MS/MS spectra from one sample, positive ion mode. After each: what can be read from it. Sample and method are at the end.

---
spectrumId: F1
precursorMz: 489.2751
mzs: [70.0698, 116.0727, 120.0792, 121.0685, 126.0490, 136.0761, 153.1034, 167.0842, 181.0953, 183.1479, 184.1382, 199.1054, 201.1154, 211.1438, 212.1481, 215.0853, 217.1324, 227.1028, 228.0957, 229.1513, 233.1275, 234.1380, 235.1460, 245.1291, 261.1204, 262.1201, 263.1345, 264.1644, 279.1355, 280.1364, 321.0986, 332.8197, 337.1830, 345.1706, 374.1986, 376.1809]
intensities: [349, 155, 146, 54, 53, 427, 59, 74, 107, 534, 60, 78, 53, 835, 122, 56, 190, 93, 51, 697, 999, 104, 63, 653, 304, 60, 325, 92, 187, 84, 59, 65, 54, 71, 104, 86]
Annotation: [M+H]+ of C25H36N4O6; a weak lead is CC(C)CC(N)C(=O)N1CCCC1C(=O)NC(Cc1ccc(O)cc1)C(=O)N1CCCC1C(=O)O or something close to it. Class: Polypeptides. This scan alone may not settle the call. Estimated probability 0.52. RT = 2.5 min.
Peaks: 345.1706: C20H25O5+ (loss of C5H12N4O); 263.1345: C9H19N4O5+; 245.1291: C14H17N2O2+; 233.1275: C13H17N2O2+; 228.0957: C9H14N3O4+; 227.1028: C10H15N2O4+; 217.1324: C13H17N2O+; 215.0853: C17H11+; 211.1438: C11H19N2O2+; 183.1479: C10H19N2O+; 181.0953: C9H13N2O2+; 167.0842: C13H11+; 153.1034: C8H13N2O+; 136.0761: C8H10NO+; 120.0792: C8H10N+
Structure candidates for C25H36N4O6 [M+H]+, most likely first: CC(C)CC(N)C(=O)N1CCCC1C(=O)NC(Cc1ccc(O)cc1)C(=O)N1CCCC1C(=O)O (0.30); CCC(C)C(N)C(=O)N1CCCC1C(=O)NC(Cc1ccc(O)cc1)C(=O)N1CCCC1C(=O)O (in silico) (0.05); something else (0.65)

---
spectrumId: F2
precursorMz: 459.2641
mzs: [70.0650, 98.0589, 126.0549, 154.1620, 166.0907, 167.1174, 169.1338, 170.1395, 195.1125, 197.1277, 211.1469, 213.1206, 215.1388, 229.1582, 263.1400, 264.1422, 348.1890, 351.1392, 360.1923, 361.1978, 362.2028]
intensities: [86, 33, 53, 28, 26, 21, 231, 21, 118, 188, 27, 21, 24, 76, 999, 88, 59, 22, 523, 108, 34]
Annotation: Tentative composition C24H35N4O5+. This scan alone may not settle the call. Estimated probability 0.73. RT = 2.5 min.
Peaks: 360.1923: C19H26N3O4+ (loss of C5H9NO); 348.1890: C18H26N3O4+ (loss of C6H9NO); 229.1582: C16H21O+; 197.1277: C10H17N2O2+; 195.1125: C10H15N2O2+; 169.1338: C9H17N2O+; 126.0549: C6H8NO2+; 70.0650: C4H8N+
Structure candidates for C24H34N4O5 [M+H]+, most likely first: CC(C)C(N)C(=O)N1CCCC1C(=O)N1CCCC1C(=O)NC(Cc1ccccc1)C(=O)O (in silico) (0.07); CC(C)C(NC(=O)C1CCCN1)C(=O)N1CCCC1C(=O)NC(Cc1ccccc1)C(=O)O (in silico) (0.03); something else (0.90)

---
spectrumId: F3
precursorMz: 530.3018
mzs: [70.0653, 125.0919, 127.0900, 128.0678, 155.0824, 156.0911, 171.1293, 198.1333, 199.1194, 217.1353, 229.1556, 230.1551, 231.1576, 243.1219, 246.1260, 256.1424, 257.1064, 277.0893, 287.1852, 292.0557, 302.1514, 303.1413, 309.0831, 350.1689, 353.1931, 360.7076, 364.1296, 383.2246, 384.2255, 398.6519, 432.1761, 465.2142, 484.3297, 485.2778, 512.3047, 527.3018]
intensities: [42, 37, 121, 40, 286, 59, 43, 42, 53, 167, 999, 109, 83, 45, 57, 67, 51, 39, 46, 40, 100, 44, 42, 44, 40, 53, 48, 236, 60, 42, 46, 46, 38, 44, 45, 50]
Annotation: [M+H]+ of C27H39N5O6; a weak lead is CCC(C)C(NC(=O)C1CCCN1C(=O)CNC(=O)C1CCCN1C(=O)C(N)Cc1ccccc1)C(=O)O or something close to it. Class: Polypeptides. This scan alone may not settle the call. Estimated probability 0.52. RT = 2.5 min.
Peaks: 485.2778: C26H37N4O5+ (loss of CH3NO); 350.1689: C17H24N3O5+ (loss of C10H16N2O); 309.0831: C12H13N4O6+; 302.1514: C16H20N3O3+; 292.0557: C12H10N3O6+; 257.1064: C18H13N2+; 230.1551: C15H20NO+; 229.1556: C11H21N2O3+; 217.1353: C13H17N2O+; 199.1194: C8H15N4O2+; 198.1333: C8H16N5O+; 155.0824: C7H11N2O2+; 70.0653: C4H8N+
Structure candidates for C27H39N5O6 [M+H]+, most likely first: CCC(C)C(NC(=O)C1CCCN1C(=O)CNC(=O)C1CCCN1C(=O)C(N)Cc1ccccc1)C(=O)O (0.33); CC(C)CC(NC(=O)C1CCCN1C(=O)CNC(=O)C1CCCN1C(=O)C(N)Cc1ccccc1)C(=O)O (in silico) (0.07); CCC(C)C(NC(=O)C1CCCN1C(=O)C(Cc1ccccc1)NC(=O)C1CCCN1C(=O)CN)C(=O)O (0.03); something else (0.57)

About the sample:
Sample origin: Pseudomonas aeruginosa
MS platform: microTOF LC
Study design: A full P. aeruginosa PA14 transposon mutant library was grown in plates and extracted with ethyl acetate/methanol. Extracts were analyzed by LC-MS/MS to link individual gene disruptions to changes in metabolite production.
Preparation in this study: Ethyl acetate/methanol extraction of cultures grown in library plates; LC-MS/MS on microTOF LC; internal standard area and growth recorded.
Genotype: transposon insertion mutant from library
Strain: PA14
Extract: ethyl acetate/methanol
Study: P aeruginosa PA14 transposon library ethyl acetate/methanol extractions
Keywords: proteomics
